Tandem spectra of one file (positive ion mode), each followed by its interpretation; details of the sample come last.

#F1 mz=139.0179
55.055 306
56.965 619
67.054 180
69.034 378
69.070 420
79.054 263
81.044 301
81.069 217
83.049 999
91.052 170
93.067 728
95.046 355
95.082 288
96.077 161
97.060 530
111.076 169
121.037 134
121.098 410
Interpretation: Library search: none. No confident formula. Retention 584 s.

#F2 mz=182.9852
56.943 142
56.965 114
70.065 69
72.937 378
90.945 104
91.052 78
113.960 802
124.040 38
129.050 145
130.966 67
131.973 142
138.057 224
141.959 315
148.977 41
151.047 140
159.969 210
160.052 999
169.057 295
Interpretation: Likely inorganic or metal-containing ion. A better scan would help confirm this. (p = 0.78). Retention 582 s.

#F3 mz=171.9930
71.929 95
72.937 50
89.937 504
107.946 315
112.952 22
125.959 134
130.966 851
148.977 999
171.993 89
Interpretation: Likely inorganic or metal-containing ion. (p = 0.80). Retention 584 s.

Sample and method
Organism or sample type: Caenorhabditis elegans
Acquired on: Q Exactive HF
Material: worm body (endo-metabolome)
Method: positive ion mode
Genotype: cest-33 mutant
Study: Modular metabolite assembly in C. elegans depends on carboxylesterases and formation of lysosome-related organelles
